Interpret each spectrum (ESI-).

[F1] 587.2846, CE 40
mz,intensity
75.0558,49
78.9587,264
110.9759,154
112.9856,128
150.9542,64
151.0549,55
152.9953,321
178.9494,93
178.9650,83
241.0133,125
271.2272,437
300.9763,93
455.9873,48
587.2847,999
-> Formula: undetermined. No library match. Retention 7.5 min.

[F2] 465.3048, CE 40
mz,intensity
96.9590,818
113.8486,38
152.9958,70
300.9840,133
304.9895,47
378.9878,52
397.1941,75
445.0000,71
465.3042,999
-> Tentative formulas, best first: C27H45O4S- 0.08. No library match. The spectrum may be mixed. Retention 7.3 min.

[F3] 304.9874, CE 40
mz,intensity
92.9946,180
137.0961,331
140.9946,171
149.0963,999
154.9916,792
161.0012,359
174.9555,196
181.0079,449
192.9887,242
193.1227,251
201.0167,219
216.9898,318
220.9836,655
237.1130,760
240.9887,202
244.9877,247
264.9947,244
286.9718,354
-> Formula: undetermined. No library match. The spectrum may be mixed. Retention 5.7 min.

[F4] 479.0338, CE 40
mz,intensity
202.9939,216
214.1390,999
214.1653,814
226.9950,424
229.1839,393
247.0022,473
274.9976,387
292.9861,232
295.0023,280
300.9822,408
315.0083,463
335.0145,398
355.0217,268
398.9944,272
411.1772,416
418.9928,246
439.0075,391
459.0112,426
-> Formula: undetermined. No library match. The spectrum may be mixed. Retention 6.2 min.

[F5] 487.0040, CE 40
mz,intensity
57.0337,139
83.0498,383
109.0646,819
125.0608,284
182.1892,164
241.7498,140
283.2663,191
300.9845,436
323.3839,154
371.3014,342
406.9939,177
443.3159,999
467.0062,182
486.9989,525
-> Formula: undetermined. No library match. The spectrum may be mixed. Retention 7.3 min.

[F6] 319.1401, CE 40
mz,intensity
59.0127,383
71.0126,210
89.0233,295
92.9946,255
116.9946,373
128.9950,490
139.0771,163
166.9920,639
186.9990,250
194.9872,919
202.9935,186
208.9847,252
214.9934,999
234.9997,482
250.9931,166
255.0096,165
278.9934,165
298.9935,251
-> The ion is C14H23O8-. Much of the strong signal is not assigned to this ion. The spectrum may be mixed. Retention 5.7 min.

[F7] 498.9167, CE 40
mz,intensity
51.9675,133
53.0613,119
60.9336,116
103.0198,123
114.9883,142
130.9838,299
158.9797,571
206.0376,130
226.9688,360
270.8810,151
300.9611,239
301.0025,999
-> Reads as inorganic or metal-containing ion. (p = 0.80) The spectrum may be mixed. Retention 7.3 min.

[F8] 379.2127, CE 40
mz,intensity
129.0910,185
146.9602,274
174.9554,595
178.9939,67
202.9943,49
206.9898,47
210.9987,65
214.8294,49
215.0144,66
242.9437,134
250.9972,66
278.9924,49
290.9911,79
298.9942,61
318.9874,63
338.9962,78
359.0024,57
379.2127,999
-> Formula: undetermined. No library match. The spectrum may be mixed. Retention 5.9 min.

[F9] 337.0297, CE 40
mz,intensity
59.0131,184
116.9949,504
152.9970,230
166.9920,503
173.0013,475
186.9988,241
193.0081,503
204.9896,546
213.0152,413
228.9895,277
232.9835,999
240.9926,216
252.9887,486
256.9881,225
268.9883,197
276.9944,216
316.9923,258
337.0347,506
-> Formula: undetermined. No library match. The spectrum may be mixed. Retention 5.8 min.

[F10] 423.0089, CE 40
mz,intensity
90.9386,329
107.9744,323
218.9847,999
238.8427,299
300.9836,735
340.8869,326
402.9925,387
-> Reads as inorganic or metal-containing ion. (p = 0.65). Retention 7.7 min.

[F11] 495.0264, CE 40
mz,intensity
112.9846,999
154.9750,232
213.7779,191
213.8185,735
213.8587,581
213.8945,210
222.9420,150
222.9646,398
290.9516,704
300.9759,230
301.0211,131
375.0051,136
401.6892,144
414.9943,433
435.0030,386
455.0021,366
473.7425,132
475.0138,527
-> Reads as inorganic or metal-containing ion. (p = 0.65) The spectrum may be mixed. Retention 7.0 min.

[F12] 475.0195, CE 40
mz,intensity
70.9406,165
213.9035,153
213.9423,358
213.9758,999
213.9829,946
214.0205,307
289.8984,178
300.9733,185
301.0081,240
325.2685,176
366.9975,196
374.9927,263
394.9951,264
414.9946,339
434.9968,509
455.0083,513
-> Mass differences fit HF to 455.0083, C2H4O2 to 414.9946. Formula: undetermined. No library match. The spectrum may be mixed. Retention 7.2 min.

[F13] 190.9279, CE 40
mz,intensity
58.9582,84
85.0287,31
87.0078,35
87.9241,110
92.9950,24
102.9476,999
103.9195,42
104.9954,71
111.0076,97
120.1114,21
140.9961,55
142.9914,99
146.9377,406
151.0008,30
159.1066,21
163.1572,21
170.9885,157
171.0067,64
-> Reads as inorganic or metal-containing ion. (p = 0.80). Retention 7.2 min.

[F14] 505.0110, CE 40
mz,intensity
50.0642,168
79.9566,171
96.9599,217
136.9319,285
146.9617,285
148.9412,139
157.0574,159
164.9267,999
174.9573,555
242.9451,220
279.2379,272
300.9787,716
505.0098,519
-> Reads as inorganic or metal-containing ion. (p = 0.65) The spectrum may be mixed. Retention 7.5 min.

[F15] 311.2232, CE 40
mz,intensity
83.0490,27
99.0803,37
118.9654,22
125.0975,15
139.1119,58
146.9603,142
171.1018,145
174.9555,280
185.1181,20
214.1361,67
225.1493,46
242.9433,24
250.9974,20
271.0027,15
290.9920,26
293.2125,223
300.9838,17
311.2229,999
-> Formula: undetermined. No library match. Retention 6.7 min.

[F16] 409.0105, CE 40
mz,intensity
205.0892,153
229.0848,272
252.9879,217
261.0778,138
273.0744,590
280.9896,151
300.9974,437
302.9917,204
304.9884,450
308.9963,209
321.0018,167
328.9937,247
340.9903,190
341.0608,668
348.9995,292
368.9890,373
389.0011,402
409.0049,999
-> Mass differences fit HF to 389.0011. Formula: undetermined. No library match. The spectrum may be mixed. Retention 6.4 min.

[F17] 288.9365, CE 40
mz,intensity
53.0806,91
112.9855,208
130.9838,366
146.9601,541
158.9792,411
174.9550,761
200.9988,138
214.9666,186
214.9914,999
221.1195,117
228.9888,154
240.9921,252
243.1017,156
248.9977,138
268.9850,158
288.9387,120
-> Reads as inorganic or metal-containing ion. A better scan would help confirm this. (p = 0.78) The spectrum may be mixed. Retention 7.5 min.

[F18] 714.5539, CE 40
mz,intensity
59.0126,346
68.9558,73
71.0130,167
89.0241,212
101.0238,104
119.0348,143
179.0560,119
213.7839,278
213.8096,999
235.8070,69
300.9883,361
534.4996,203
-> Tentative composition C40H76NO9-. Retention 6.7 min.

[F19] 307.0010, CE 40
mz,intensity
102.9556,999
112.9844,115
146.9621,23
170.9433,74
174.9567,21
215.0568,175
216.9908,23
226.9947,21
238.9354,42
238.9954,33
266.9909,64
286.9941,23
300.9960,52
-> Reads as inorganic or metal-containing ion. (p = 0.80) The spectrum may be mixed. Retention 7.5 min.

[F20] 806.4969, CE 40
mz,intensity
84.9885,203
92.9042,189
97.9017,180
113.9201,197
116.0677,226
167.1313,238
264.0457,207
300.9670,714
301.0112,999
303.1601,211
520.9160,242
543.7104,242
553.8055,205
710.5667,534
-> Tentative composition C42H74NNaO10P-. Another ion of the same compound would help confirm this. Retention 7.7 min.

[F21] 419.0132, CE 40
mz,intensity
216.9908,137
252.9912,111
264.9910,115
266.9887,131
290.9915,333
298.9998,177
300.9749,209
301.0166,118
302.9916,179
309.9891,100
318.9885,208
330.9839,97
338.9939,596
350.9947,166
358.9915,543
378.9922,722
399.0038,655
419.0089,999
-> Reads as metal adduct ion. (p = 0.50) The spectrum may be mixed. Retention 6.8 min.

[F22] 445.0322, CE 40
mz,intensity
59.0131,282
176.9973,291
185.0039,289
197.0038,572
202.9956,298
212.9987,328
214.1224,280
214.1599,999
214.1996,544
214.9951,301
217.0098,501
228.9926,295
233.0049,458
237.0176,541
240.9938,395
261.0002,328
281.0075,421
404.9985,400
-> Formula: undetermined. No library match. The spectrum may be mixed. Retention 5.8 min.

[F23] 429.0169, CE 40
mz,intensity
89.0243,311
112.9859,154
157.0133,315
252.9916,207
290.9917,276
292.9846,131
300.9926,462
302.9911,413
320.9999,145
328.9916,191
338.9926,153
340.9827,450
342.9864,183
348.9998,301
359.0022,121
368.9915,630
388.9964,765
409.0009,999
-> Mass differences fit C2H4O2 to 368.9915. Formula: undetermined. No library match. The spectrum may be mixed. Retention 6.8 min.

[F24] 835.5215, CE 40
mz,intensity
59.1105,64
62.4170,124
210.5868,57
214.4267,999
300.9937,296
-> Tentative composition C43H78O13P-. What was isolated is the M+2 isotope of that ion. Retention 7.8 min.

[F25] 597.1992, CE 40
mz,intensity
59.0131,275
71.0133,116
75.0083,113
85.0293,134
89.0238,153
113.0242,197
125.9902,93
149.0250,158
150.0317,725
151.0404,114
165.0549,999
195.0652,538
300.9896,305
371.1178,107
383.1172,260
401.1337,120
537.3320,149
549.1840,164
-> Formula: undetermined. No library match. Retention 5.7 min.

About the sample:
Source: Triticum aestivum
MS platform: Thermo Q Exactive HF-X Orbitrap
Run details: material: grain; strain: Zhengmai 7698; extract: 80% methanol; method: negative polarity, C18; sample source: wheat grains; chromatography: Reversed phase; Thermo Hypersil GOLD C18 (100 x 2.1mm, 1.9um)
Title: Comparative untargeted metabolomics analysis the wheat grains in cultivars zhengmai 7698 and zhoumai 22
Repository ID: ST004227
